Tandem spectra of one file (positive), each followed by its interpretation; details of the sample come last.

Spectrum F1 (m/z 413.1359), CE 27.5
# >60%
81.071 [C6H9+] 121.101 [C9H13+] 93.070 [C7H9+] 107.086 [C8H11+] 67.055 [C5H7+] 95.086 [C7H11+] 91.055 [C7H7+] 79.055 [C6H7+]
# 25-60%
413.136 [precursor] 105.070 [C8H9+] 119.086 [C9H11+] 147.117 [C11H15+] 109.102 [C8H13+] 69.071 [C5H9+] 55.055 [C4H7+] 135.117 [C10H15+] 131.085 [C10H11+] 83.086 [C6H11+] 189.164 [C14H21+] 97.102 [C7H13+] 69.034 [C4H5O+] 133.101 [C10H13+] 203.805 125.097 [C8H13O+] 97.011
# 5-25%
97.066 [C6H9O+] 57.071 [C4H9+] 187.149 [C14H19+] 395.289 81.934 140.081 221.153 [C14H21O2+ loss of C7H5KO4] 79.022 50.950
ID: Ion formula probably C21H26KO6+.

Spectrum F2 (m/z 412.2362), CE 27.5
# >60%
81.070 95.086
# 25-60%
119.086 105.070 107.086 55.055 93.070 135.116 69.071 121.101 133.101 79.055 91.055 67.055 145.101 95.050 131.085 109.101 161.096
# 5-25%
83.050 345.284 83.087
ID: By mass alone: 145.101 C11H13+, 135.116 C10H15+, 133.101 C10H13+, 131.085 C10H11+, 121.101 C9H13+, 119.086 C9H11+, 109.101 C8H13+, 107.086 C8H11+, 105.070 C8H9+, 95.086 C7H11+, 93.070 C7H9+, 91.055 C7H7+, 83.050 C5H7O+, 81.070 C6H9+. Commonly read as 91.055 (benzyl or tropylium), though other structures fit. Formula: undetermined. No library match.

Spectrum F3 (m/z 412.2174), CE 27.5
# >60%
133.050 [C5H9O4+] 85.029 [C4H5O2+] 69.034 [C4H5O+] 97.029 [C5H5O2+] 115.039 [C5H7O3+]
# 25-60%
87.045 [C4H7O2+] 145.050 [C6H9O4+] 215.091 [C10H15O5+ loss of C7H19NO5] 57.034 [C3H5O+]
# 5-25%
85.066 [C5H9O+] 150.076 [C5H12NO4+] 127.076 [C7H11O2+] 127.039 [C6H7O3+] 163.060 [C6H11O5+] 73.029 [C3H5O2+] 177.054 [C10H9O3+] 184.074 259.082 155.070 [C8H11O3+] 71.050 [C4H7O+] 81.034 [C5H5O+] 104.107 105.071 [C8H9+] 55.019 [C3H3O+] 187.060 [C8H11O5+] 109.029 [C6H5O2+] 91.055 [C7H7+] 111.044 [C6H7O2+] 67.055 [C5H7+] 86.097 169.051 [C8H9O4+] 111.081 [C7H11O+]
# <5%
197.117 [C11H17O3+] 333.062 99.045 [C5H7O2+] 145.103
ID: Tentatively CC(C)=CCCOC1OC(COC2OCC(O)(CO)C2O)C(O)C(O)C1O or a related isomer (C17H30O10, [M+NH4]+). Likely class: Fatty Acyls.

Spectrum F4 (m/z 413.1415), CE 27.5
# >60%
413.142 [precursor]
# <5%
139.039 [C7H7O3+] 177.055 [C10H9O3+] 136.062 145.029 [C9H5O2+] 162.041 163.039 [C9H7O3+] 251.090 [C11H13N3O4+•] 287.056 395.079
ID: [M+H]+ of C15H20N6O8; best candidate, uncertain: N6-Threonylcarbamoyladenosine, CC(O)C(NC(=O)Nc1ncnc2c1ncn2C1OC(CO)C(O)C1O)C(=O)O.

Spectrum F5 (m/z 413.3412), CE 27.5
# >60%
95.086 [C7H11+] 81.071 [C6H9+] 119.086 [C9H11+] 107.086 [C8H11+] 135.117 [C10H15+] 93.070 [C7H9+] 109.101 [C8H13+]
# 25-60%
69.071 [C5H9+] 121.101 [C9H13+] 133.101 [C10H13+] 67.055 [C5H7+] 105.070 [C8H9+] 147.117 [C11H15+] 161.132 [C12H17+] 55.055 [C4H7+] 395.333 [C28H43O+ loss of H2O] 145.101 [C11H13+] 79.055 [C6H7+] 83.086 [C6H11+] 173.133 [C13H17+] 91.054 [C7H7+] 159.117 [C12H15+] 123.117 [C9H15+]
# 5-25%
149.132 [C11H17+] 97.102 [C7H13+] 131.086 [C10H11+] 413.347 85.065 [C5H9O+] 163.148 [C12H19+] 179.143 [C12H19O+] 187.148 [C14H19+] 189.164 [C14H21+] 217.195 [C16H25+ loss of C12H20O2] 191.179 [C14H23+] 171.116 [C13H15+] 185.132 [C14H17+]
ID: Ion formula probably C28H45O2+.

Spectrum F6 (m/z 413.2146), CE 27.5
# >60%
413.214 [precursor]
# <5%
203.053 [C6H12NaO6+] 233.152 [C13H22NaO2+ loss of C6H12O6] 69.022 145.101 [C11H13+] 251.162 [C13H24NaO3+ loss of C6H10O5] 369.189 [C17H30NaO7+ loss of C2H4O] 105.070 [C8H9+] 125.060 [C7H9O2+] 173.096 [C12H13O+] 187.112 [C13H15O+] 383.204 [C18H32NaO7+ loss of CH2O] 93.070 [C7H9+] 107.086 [C8H11+] 69.034 [C4H5O+] 83.050 [C5H7O+] 95.050 [C6H7O+] 215.106 [C14H15O2+ loss of C5H19NaO6] 69.026 79.055 [C6H7+] 81.070 [C6H9+] 97.065 [C6H9O+] 119.086 [C9H11+] 67.055 [C5H7+] 69.071 [C5H9+] 81.034 [C5H5O+] 91.055 [C7H7+] 163.112 [C11H15O+] 85.029 [C4H5O2+] 97.029 [C5H5O2+] 109.029 [C6H5O2+] 121.065 [C8H9O+] 151.075 [C9H11O2+] 159.117 [C12H15+] 191.107 [C12H15O2+] 205.123 [C13H17O2+]
ID: Ion formula probably C19H34NaO8+.

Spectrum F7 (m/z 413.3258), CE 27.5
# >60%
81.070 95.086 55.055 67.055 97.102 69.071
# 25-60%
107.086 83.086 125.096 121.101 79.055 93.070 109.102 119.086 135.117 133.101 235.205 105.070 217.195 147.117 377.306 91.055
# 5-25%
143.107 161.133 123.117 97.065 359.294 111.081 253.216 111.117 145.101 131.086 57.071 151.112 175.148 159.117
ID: Precursor loses 2 H2O to 377.306, 3 H2O to 359.294. By mass alone: 161.133 C12H17+, 159.117 C12H15+, 151.112 C10H15O+, 147.117 C11H15+, 145.101 C11H13+, 143.107 C8H15O2+, 135.117 C10H15+, 133.101 C10H13+, 131.086 C10H11+, 125.096 C8H13O+, 123.117 C9H15+, 121.101 C9H13+, 119.086 C9H11+, 111.117 C8H15+, 111.081 C7H11O+, 109.102 C8H13+, 107.086 C8H11+, 105.070 C8H9+, 97.102 C7H13+, 97.065 C6H9O+, 95.086 C7H11+, 93.070 C7H9+, 91.055 C7H7+, 83.086 C6H11+, 81.070 C6H9+, 79.055 C6H7+. Commonly read as 91.055 (benzyl or tropylium), though other structures fit. Formula: undetermined. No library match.

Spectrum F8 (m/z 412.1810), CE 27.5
# >60%
183.065 [C9H11O4+]
# 25-60%
123.044 [C7H7O2+]
# 5-25%
85.029 [C4H5O2+] 215.092 [C10H15O5+ loss of C6H15NO6] 151.039 [C8H7O3+] 95.050 [C6H7O+] 71.050 [C4H7O+] 109.029 [C6H5O2+] 55.019 [C3H3O+] 67.055 [C5H7+] 129.055 [C6H9O3+] 201.076 [C9H13O5+]
# <5%
70.066 141.055 [C7H9O3+] 121.029 [C7H5O2+] 139.039 [C7H7O3+] 184.069 69.034 155.071 145.050 124.047 97.029 130.086 81.034 112.076 111.044 219.065 83.050 127.038 177.055 251.091 57.034 203.052 163.087
ID: Ion C16H30NO11+, likely [M+NH4]+ of C16H26O11; structure open.
Candidates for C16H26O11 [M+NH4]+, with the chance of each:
- Methylscutelloside, COC1C2CC3OCC(O)(C1O)C2C(OC1OC(CO)C(O)C(O)C1O)O3 8%
- COC1C2C(O)COC(OC3OC(CO)C(O)C(O)C3O)C2C2(CO)OC12 8%
- something else 84%

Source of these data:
Organism listed for the study: Callistemon rigidus
Mass spectrometer: Q Exactive
Project: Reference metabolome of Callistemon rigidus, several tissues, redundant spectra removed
